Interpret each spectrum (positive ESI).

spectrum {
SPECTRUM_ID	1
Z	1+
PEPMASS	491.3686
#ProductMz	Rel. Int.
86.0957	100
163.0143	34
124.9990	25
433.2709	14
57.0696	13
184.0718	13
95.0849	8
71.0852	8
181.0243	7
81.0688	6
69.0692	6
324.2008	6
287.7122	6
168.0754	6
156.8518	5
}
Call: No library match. No confident formula. Low-mass fragments fit 168.0754 C7H10N3O2+, 95.0849 C7H11+, 86.0957 C5H12N+, 81.0688 C6H9+, 71.0852 C5H11+, 69.0692 C5H9+, 57.0696 C4H9+. Elutes at 13.9 min.

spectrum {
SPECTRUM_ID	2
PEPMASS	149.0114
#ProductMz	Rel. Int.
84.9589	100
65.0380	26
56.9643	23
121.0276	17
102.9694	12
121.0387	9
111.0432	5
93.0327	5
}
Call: Reads as calcium adduct ion (CaC3H9O4+). A better scan would help confirm this. (p = 0.94). Elutes at 14.0 min.

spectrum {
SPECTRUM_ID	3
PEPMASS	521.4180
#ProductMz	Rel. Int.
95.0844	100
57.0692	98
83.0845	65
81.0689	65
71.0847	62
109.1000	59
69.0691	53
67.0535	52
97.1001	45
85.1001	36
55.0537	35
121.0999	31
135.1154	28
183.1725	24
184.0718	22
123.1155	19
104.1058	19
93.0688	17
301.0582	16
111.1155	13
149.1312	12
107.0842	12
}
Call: Tentative composition C32H57O5+. Elutes at 13.9 min.
Annotated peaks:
55.0537 C4H7+
57.0692 C4H9+
67.0535 C5H7+
69.0691 C5H9+
71.0847 C5H11+
81.0689 C6H9+
83.0845 C6H11+
85.1001 C6H13+
93.0688 C7H9+
95.0844 C7H11+
97.1001 C7H13+
107.0842 C8H11+
109.1000 C8H13+
111.1155 C8H15+
121.0999 C9H13+
123.1155 C9H15+
135.1154 C10H15+
149.1312 C11H17+
183.1725 C12H23O+
184.0718 C9H12O4+•

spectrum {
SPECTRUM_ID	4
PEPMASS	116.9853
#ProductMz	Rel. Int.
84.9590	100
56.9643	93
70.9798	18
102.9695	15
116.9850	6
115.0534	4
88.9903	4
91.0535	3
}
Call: Reads as inorganic or metal-containing ion. (p = 0.80). Elutes at 13.9 min.

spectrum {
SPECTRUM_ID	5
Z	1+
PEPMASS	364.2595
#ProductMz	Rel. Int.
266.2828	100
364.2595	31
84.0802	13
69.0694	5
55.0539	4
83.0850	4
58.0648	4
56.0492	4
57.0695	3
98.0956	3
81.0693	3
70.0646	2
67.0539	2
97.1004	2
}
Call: Composition C18H39NO4P+; not identified further. Class: Organic phosphoric acids and derivatives. (p = 0.94). Elutes at 14.0 min.
Annotated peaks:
55.0539 C4H7+
69.0694 C5H9+
84.0802 C5H10N+
266.2828 C18H36N+ (loss of H3PO4)
364.2595 precursor

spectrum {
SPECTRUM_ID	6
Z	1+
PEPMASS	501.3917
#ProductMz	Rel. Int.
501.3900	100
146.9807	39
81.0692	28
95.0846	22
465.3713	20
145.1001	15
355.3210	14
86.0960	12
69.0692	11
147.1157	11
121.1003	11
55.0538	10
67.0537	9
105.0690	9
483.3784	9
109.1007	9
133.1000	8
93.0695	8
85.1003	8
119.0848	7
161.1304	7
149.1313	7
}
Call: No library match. No confident formula. Neutral losses: H2O to 483.3784. Low-mass fragments fit 149.1313 C11H17+, 147.1157 C11H15+, 145.1001 C11H13+, 133.1000 C10H13+, 121.1003 C9H13+, 119.0848 C9H11+, 109.1007 C8H13+, 105.0690 C8H9+, 95.0846 C7H11+, 93.0695 C7H9+, 86.0960 C5H12N+, 85.1003 C6H13+, 81.0692 C6H9+, 69.0692 C5H9+, 67.0537 C5H7+, 55.0538 C4H7+. Possible markers: 86.0960 (leucine or isoleucine immonium). Elutes at 13.9 min.

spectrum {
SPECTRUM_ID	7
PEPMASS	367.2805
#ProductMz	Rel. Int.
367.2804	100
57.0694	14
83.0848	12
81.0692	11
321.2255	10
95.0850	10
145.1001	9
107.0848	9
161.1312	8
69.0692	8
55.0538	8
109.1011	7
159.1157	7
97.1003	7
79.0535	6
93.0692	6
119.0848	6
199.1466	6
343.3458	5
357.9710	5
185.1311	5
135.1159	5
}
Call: Tentative composition C20H40NaO4+. Another ion of the same compound would help confirm this. (p = 0.75). Elutes at 13.9 min.
Annotated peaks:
55.0538 C4H7+
57.0694 C4H9+
69.0692 C5H9+
79.0535 C6H7+
81.0692 C6H9+
83.0848 C6H11+
93.0692 C7H9+
95.0850 C7H11+
97.1003 C7H13+
107.0848 C8H11+
109.1011 C8H13+
119.0848 C9H11+
135.1159 C10H15+
145.1001 C11H13+
159.1157 C12H15+
161.1312 C12H17+
367.2804 precursor

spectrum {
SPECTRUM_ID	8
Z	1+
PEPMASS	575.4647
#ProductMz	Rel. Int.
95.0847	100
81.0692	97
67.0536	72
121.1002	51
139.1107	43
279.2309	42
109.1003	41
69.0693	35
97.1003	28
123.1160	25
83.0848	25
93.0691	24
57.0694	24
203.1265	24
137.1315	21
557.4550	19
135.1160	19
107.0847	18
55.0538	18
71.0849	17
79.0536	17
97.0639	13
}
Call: Tentative composition C36H63O5+. Elutes at 13.9 min.
Annotated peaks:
55.0538 C4H7+
57.0694 C4H9+
67.0536 C5H7+
69.0693 C5H9+
71.0849 C5H11+
79.0536 C6H7+
81.0692 C6H9+
83.0848 C6H11+
93.0691 C7H9+
95.0847 C7H11+
97.0639 C6H9O+
97.1003 C7H13+
107.0847 C8H11+
109.1003 C8H13+
121.1002 C9H13+
123.1160 C9H15+
135.1160 C10H15+
137.1315 C10H17+
139.1107 C9H15O+
203.1265 C10H19O4+

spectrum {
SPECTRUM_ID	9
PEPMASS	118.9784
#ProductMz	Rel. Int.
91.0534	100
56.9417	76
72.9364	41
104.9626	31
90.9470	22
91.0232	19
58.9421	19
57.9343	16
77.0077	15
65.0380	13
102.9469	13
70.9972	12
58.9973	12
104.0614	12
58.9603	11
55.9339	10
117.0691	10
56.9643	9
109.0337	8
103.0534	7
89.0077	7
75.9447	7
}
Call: Reads as iron adduct ion (FeC2H7O2+). (p = 0.97). Elutes at 13.9 min.

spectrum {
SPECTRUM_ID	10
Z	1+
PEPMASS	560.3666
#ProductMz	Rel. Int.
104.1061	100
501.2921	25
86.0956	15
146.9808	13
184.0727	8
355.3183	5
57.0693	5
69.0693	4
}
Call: Tentatively the lipid LPC 19:0 (C27H56NO7P, [M+Na]+). (p = 0.50). Elutes at 13.9 min.
Annotated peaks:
57.0693 C4H9+
86.0956 C5H12N+
104.1061 C5H14NO+
146.9808 C2H5NaO4P+
355.3183 C22H43O3+
501.2921 C24H47NaO7P+ (loss of C3H9N)

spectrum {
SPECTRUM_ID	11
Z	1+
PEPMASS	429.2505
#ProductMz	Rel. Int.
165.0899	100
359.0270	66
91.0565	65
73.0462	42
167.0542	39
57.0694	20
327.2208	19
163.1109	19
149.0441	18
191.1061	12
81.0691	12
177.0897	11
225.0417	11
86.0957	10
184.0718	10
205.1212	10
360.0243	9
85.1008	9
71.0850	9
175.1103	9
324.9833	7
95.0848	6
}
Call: Reads as metal adduct ion. (p = 0.72). Elutes at 13.9 min.

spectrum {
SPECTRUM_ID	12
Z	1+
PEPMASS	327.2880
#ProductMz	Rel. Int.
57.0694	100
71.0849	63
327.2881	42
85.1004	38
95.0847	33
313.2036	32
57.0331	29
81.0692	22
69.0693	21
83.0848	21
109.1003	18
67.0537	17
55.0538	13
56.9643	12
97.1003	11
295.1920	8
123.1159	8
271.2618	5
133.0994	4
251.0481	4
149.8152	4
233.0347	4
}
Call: Tentatively the lipid MG 17:0 (C20H40O4, [M+H-H2O]+). (p = 0.66). Elutes at 13.9 min.
Annotated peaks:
55.0538 C4H7+
57.0331 C3H5O+
57.0694 C4H9+
67.0537 C5H7+
69.0693 C5H9+
71.0849 C5H11+
81.0692 C6H9+
83.0848 C6H11+
85.1004 C6H13+
95.0847 C7H11+
97.1003 C7H13+
109.1003 C8H13+
123.1159 C9H15+
133.0994 C10H13+
271.2618 C17H35O2+ (loss of C3H4O)
327.2881 precursor

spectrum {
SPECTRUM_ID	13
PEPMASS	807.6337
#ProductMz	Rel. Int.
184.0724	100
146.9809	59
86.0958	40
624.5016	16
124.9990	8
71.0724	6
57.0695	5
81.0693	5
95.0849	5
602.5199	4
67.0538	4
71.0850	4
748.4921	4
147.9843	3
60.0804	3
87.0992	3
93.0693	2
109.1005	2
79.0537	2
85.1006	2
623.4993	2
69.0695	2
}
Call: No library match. No confident formula. Low-mass fragments fit 86.0958 C5H12N+, 81.0693 C6H9+, 57.0695 C4H9+. Elutes at 13.9 min.

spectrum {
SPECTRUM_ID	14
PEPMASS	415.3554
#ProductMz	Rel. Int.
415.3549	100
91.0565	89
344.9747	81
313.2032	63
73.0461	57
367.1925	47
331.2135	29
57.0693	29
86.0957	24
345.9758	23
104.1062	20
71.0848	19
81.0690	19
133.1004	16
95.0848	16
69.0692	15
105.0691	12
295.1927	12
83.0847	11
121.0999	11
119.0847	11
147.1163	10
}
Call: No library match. No confident formula. Low-mass fragments fit 147.1163 C11H15+, 133.1004 C10H13+, 121.0999 C9H13+, 119.0847 C9H11+, 105.0691 C8H9+, 104.1062 C5H14NO+, 95.0848 C7H11+, 86.0957 C5H12N+, 83.0847 C6H11+, 81.0690 C6H9+, 71.0848 C5H11+, 69.0692 C5H9+, 57.0693 C4H9+. Possible markers: 104.1062 (choline). Elutes at 13.9 min.

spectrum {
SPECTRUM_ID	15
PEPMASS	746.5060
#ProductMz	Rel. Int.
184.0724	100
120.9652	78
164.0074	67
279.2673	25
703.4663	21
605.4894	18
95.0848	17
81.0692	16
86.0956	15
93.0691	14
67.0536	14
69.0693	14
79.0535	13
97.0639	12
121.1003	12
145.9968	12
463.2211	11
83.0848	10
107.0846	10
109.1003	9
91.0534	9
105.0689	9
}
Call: Tentative composition C41H74NNaO7P+. Class: Glycerophospholipids. (p = 0.72). Elutes at 13.9 min.
Annotated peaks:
67.0536 C5H7+
69.0693 C5H9+
79.0535 C6H7+
81.0692 C6H9+
83.0848 C6H11+
86.0956 C5H12N+
91.0534 C7H7+
93.0691 C7H9+
95.0848 C7H11+
97.0639 C6H9O+
105.0689 C8H9+
107.0846 C8H11+
109.1003 C8H13+
121.1003 C9H13+
145.9968 C2H6NNaO3P+
164.0074 C2H8NNaO4P+
605.4894 C37H68NO3P+•

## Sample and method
Organism or sample type: Homo sapiens
MS platform: Orbitrap Fusion Lumos
Run details: material: plasma (NIST RM 8231 suite); group: suite 3 material A; method: C18 HSS T3, positive mode; extract: cold ethanol protein precipitation
Study: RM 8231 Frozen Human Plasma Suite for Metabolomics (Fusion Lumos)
